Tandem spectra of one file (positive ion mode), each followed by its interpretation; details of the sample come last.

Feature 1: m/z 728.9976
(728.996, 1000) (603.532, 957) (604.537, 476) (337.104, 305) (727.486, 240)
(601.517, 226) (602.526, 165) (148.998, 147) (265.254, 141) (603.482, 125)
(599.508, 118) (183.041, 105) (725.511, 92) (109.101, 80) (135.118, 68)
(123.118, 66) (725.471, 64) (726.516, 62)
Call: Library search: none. No confident formula. Fragments with one fitting formula: 135.118 C10H15+, 109.101 C8H13+. It comes off at 9.8 min.

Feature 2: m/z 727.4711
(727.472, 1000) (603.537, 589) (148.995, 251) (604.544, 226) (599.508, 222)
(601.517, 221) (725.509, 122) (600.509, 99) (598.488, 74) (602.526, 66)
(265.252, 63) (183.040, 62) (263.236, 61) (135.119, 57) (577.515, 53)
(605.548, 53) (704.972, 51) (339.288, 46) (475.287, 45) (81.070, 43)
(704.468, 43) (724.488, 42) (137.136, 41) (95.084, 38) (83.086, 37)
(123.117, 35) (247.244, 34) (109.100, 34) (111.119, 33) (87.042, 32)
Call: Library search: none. No confident formula. Fragments with one fitting formula: 123.117 C9H15+, 83.086 C6H11+, 81.070 C6H9+. It comes off at 10.2 min.

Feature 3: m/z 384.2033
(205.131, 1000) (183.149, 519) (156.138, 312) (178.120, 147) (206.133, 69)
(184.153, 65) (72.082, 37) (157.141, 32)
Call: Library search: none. No confident formula. It comes off at 4.1 min.

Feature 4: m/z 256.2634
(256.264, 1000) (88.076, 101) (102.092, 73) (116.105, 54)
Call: [M+H]+ of C16H33NO; probably Palmitamide, CCCCCCCCCCCCCCCC(N)=O or a near isomer. Likely class: Fatty Acyls. It comes off at 8.3 min.
Possible structures for C16H33NO [M+H]+ (probability): Palmitamide, CCCCCCCCCCCCCCCC(N)=O 77%; something else 23%
Fragment ions: 256.264 C16H34NO+ (precursor); 102.092 C5H12NO+; 88.076 C4H10NO+

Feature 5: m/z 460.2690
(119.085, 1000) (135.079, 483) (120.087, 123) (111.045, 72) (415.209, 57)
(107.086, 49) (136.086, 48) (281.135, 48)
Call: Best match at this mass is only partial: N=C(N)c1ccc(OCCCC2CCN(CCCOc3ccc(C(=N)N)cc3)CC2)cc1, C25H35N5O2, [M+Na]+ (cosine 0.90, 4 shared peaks). No confident formula. Fragments with one fitting formula: 119.085 C9H11+, 111.045 C6H7O2+. It comes off at 6.3 min.

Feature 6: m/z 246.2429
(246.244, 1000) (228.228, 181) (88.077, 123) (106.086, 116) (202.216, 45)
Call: Ion formula C14H32NO2+; adduct and structure open. A better scan would help confirm this. It comes off at 5.1 min.

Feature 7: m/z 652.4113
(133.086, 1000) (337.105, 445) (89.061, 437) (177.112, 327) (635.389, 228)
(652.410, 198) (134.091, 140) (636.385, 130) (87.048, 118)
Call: [M+NH4]+ of C28H58O15; best candidate, uncertain: HO-PEG14-OH, OCCOCCOCCOCCOCCOCCOCCOCCOCCOCCOCCOCCOCCOCCO. Likely class: Organooxygen compounds. It comes off at 4.0 min.
Possible structures for C28H58O15 [M+NH4]+ (probability): HO-PEG14-OH, OCCOCCOCCOCCOCCOCCOCCOCCOCCOCCOCCOCCOCCOCCO 59%; something else 41%
Fragment ions: 652.410 C28H62NO15+ (precursor); 177.112 C8H17O4+; 133.086 C6H13O3+; 89.061 C4H9O2+

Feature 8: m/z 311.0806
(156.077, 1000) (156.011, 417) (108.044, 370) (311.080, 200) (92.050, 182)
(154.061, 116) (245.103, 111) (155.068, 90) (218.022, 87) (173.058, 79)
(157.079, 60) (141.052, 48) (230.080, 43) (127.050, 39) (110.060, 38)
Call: [M+H]+ of C12H14N4O4S, probably Sulfadimethoxine, COc1cc(NS(=O)(=O)c2ccc(N)cc2)nc(OC)n1. Likely class: Benzene and substituted derivatives. It comes off at 4.4 min.
Possible structures for C12H14N4O4S [M+H]+ (probability): Sulfadimethoxine, COc1cc(NS(=O)(=O)c2ccc(N)cc2)nc(OC)n1 79%; sulphamoprine, COc1cc(OC)nc(NS(=O)(=O)c2ccc(N)cc2)n1 9%; Sulfadoxine, COc1ncnc(NS(=O)(=O)c2ccc(N)cc2)c1OC 5%; something else 7%
Fragment ions: 311.080 C12H15N4O4S+ (precursor); 245.103 C12H13N4O2+; 218.022 C6H8N3O4S+ (piece *S(=O)(=O)Nc1cc(OC)nc(OC)n1); 156.077 C6H10N3O2+ (piece *Nc1cc(OC)nc(OC)n1); 156.011 C6H6NO2S+ (piece *S(=O)(=O)c1ccc(N)cc1); 154.061 C6H8N3O2+ (piece *Nc1cc(OC)nc(OC)n1); 108.044 C6H6NO+; 92.050 C6H6N+ (piece *c1ccc(N)cc1)

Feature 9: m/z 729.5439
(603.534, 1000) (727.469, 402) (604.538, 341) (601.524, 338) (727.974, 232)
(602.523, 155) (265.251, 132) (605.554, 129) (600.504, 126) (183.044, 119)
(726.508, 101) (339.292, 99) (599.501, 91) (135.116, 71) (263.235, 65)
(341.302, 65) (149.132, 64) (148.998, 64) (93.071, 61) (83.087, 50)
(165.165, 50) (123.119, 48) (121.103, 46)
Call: C41H78O8P+; most likely C41H77O8P as [M+H]+. No structure assigned. Likely class: Glycerophospholipids. It comes off at 10.2 min.
Possible structures for C41H77O8P [M+H]+ (probability): CCCCCC=CCC=CCCCCCCCC(=O)OC(COC(=O)CCCCCCCCCCCCCCCCC)COP(=O)(O)OCC 30%; something else 70%
Fragment ions: 605.554 C39H73O4+; 603.534 C39H71O4+; 599.501 C39H67O4+; 265.251 C18H33O+; 263.235 C18H31O+; 183.044 C12H7O2+; 149.132 C11H17+; 93.071 C7H9+; 83.087 C6H11+

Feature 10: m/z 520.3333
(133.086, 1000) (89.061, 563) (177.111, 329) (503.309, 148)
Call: [M+NH4]+ of C22H46O12, probably undecaethylene glycol, OCCOCCOCCOCCOCCOCCOCCOCCOCCOCCOCCO. Likely class: Organooxygen compounds. It comes off at 3.7 min.
Possible structures for C22H46O12 [M+NH4]+ (probability): undecaethylene glycol, OCCOCCOCCOCCOCCOCCOCCOCCOCCOCCOCCO 76%; something else 24%
Fragment ions: 503.309 C22H47O12+; 133.086 C6H13O3+ (piece *CCOCCOCCO)

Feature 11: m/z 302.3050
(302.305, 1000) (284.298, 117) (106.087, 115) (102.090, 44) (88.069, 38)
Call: Ion formula C18H40NO2+; adduct and structure open. It comes off at 6.4 min.

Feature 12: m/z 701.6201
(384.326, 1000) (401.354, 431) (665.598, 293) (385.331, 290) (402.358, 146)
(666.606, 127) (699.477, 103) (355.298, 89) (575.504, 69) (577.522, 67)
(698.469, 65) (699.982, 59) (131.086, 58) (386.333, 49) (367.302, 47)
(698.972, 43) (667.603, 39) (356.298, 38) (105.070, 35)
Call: Tentative composition C44H81N2O4+. Likely class: Fatty Acyls. It comes off at 9.6 min.
Possible structures for C44H80N2O4 [M+H]+ (probability): CCCCCCC(O)CCCCCCCCCCC(=O)NCc1cccc(CNC(=O)CCCCCCCCCCC(O)CCCCCC)c1 28%; CCCCCCC(O)CCCCCCCCCCC(=O)NCc1ccc(CNC(=O)CCCCCCCCCCC(O)CCCCCC)cc1 17%; CCCCCCCC(O)CCCCCCCCCC(=O)NCc1cccc(CNC(=O)CCCCCCCCCC(O)CCCCCCC)c1 3%; something else 52%
Fragment ions: 666.606 C44H78N2O2+•; 665.598 C44H77N2O2+; 577.522 C37H69O4+; 575.504 C37H67O4+; 401.354 C26H45N2O+; 384.326 C26H42NO+; 355.298 C25H39O+; 131.086 C10H11+

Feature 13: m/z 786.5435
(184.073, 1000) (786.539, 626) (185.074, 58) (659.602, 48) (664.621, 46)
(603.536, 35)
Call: Tentative composition C44H78NNaO7P+. Another ion of the same compound would help confirm this. It comes off at 10.1 min.

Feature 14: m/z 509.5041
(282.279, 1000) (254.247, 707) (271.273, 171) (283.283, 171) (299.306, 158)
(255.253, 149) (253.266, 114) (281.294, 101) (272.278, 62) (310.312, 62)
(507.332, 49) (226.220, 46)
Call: Tentatively N-[2-(tetradecanoylamino)ethyl]hexadecanamide, CCCCCCCCCCCCCCCC(=O)NCCNC(=O)CCCCCCCCCCCCC or a related isomer (C32H64N2O2, [M+H]+). Likely class: Fatty Acyls. It comes off at 11.2 min.
Possible structures for C32H64N2O2 [M+H]+ (probability): N-[2-(tetradecanoylamino)ethyl]hexadecanamide, CCCCCCCCCCCCCCCC(=O)NCCNC(=O)CCCCCCCCCCCCC 50%; something else 50%
Fragment ions: 310.312 C20H40NO+; 299.306 C18H39N2O+; 282.279 C18H36NO+; 281.294 C18H37N2+; 271.273 C16H35N2O+; 254.247 C16H32NO+

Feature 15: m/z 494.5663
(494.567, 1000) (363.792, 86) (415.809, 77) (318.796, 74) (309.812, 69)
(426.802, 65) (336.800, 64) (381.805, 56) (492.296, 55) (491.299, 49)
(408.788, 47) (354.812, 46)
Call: Reads as inorganic or metal-containing ion. It comes off at 10.8 min.

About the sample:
Instrument: maXis
Run type: blank
Method: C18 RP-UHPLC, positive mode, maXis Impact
Dataset: GFOP - Food - Plate12 fruit vegetable
Keywords: Global FoodOmics, food, fruit, vegetable, GFOP, metabolome
Repository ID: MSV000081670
